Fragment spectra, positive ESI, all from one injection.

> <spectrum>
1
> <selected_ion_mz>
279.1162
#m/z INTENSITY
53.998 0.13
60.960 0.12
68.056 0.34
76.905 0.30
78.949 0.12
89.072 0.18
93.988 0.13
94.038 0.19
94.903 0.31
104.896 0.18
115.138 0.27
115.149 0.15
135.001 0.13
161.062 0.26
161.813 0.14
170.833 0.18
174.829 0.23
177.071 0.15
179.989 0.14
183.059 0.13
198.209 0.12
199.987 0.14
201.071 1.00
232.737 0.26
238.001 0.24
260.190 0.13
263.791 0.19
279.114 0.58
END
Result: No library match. No confident formula. Neutral losses: C6H6 to 201.071. RT 557 s. Energy setting: 15.

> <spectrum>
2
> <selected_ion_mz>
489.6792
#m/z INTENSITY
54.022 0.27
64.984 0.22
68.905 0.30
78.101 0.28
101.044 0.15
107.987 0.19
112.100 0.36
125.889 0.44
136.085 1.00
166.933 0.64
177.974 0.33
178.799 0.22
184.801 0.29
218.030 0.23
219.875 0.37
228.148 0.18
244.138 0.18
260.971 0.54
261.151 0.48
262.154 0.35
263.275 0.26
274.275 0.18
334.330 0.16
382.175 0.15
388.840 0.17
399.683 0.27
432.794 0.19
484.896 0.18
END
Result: Likely multiply charged ion. This ion alone may not settle the call. Estimated probability 0.90. RT 610 s. Energy setting: 15.

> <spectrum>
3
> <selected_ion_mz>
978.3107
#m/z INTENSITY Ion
53.005 0.10
66.091 0.05
136.085 0.10 C7H10N3+
159.082 0.09
261.149 0.09
331.962 0.07
334.100 0.08
334.237 0.04
366.232 0.05
369.272 0.06
372.367 0.04
373.730 0.04
428.052 0.21
428.063 0.10
441.386 0.07
471.341 1.00
472.346 0.41
473.350 0.09
599.469 0.04
631.450 0.04
657.960 0.05
658.632 0.04
774.711 0.06
839.905 0.08
881.960 0.06
914.843 0.04
962.770 0.05
978.311 0.39 C35H63N7O17P3S+ precursor
END
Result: [M+H]+ of C35H62N7O17P3S; probably myristoylCoA, CCCCCCCCCCCCCC(=O)SCCNC(=O)CCNC(=O)C(O)C(C)(C)COP(=O)(O)OP(=O)(O)OCC1OC(n2cnc3c(N)ncnc32)C(O)C1OP(=O)(O)O or a near isomer. Likely class: Fatty Acyls. A better scan would help confirm this. Estimated probability 0.75. RT 611 s. Energy setting: 15.
Candidates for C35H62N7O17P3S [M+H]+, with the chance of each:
  myristoylCoA, CCCCCCCCCCCCCC(=O)SCCNC(=O)CCNC(=O)C(O)C(C)(C)COP(=O)(O)OP(=O)(O)OCC1OC(n2cnc3c(N)ncnc32)C(O)C1OP(=O)(O)O (0.12)
  12-methyltridecanoyl-CoA, CC(C)CCCCCCCCCCC(=O)SCCNC(=O)CCNC(=O)C(O)C(C)(C)COP(=O)(O)OP(=O)(O)OCC1OC(n2cnc3c(N)ncnc32)C(O)C1OP(=O)(O)O (0.03)
  CCCC(C)CCCCCCCCC(=O)SCCNC(=O)CCNC(=O)C(O)C(C)(C)COP(=O)(O)OP(=O)(O)OCC1OC(n2cnc3c(N)ncnc32)C(O)C1OP(=O)(O)O (0.03)
  CCCCCCCCCC(C)CCC(=O)SCCNC(=O)CCNC(=O)C(O)C(C)(C)COP(=O)(O)OP(=O)(O)OCC1OC(n2cnc3c(N)ncnc32)C(O)C1OP(=O)(O)O (0.03)
  CCCCCCC(C)CCCCCC(=O)SCCNC(=O)CCNC(=O)C(O)C(C)(C)COP(=O)(O)OP(=O)(O)OCC1OC(n2cnc3c(N)ncnc32)C(O)C1OP(=O)(O)O (0.03)
  other (0.76)

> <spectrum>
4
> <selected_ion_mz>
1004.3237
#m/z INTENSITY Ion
136.085 0.07 C7H10N3+
159.082 0.02
261.150 0.05
395.292 0.07
410.045 0.02
428.055 0.20
429.058 0.02
497.356 1.00
498.359 0.27
499.358 0.06
1004.324 0.54 C37H65N7O17P3S+ precursor
END
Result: Tentative composition C37H65N7O17P3S+. Likely class: Fatty Acyls. A better scan would help confirm this. Estimated probability 0.90. RT 621 s. Energy setting: 15.

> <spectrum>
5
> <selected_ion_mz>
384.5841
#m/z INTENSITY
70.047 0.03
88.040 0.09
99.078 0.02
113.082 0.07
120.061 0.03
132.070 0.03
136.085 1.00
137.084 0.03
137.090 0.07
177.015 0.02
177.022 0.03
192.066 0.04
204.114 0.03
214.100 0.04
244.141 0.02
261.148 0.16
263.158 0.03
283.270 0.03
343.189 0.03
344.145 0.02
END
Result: Likely multiply charged ion. This ion alone may not settle the call. Estimated probability 0.90. RT 621 s. Energy setting: 15.

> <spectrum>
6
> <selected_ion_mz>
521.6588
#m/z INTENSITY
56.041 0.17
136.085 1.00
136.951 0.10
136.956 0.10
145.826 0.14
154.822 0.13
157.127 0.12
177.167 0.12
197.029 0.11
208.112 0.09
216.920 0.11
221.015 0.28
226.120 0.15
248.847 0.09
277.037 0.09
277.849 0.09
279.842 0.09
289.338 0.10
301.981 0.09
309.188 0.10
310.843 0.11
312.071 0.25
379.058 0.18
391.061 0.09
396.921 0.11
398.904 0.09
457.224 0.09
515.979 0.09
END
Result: Likely multiply charged ion. This ion alone may not settle the call. Estimated probability 0.90. RT 624 s. Energy setting: 15.

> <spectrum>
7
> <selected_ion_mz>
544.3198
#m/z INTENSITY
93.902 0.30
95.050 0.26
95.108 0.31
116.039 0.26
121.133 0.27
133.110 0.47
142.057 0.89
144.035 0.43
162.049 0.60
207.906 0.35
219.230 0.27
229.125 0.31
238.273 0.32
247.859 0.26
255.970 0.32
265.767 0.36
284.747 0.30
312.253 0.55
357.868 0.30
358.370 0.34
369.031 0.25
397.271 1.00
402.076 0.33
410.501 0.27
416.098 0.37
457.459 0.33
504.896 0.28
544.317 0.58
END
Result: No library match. No confident formula. RT 627 s. Energy setting: 15.

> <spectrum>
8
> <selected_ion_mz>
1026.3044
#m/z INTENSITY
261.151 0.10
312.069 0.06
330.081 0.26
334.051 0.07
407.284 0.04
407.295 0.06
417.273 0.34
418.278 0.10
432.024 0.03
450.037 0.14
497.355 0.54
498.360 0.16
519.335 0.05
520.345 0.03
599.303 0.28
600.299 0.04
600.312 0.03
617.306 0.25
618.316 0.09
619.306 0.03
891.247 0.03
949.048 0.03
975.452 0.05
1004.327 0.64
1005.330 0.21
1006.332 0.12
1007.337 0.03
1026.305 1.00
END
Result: Tentative composition C37H64N7NaO17P3S+. This ion alone may not settle the call. Estimated probability 0.50. RT 643 s. Energy setting: 15.

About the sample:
Acquired on: Waters SYNAPT G2-S
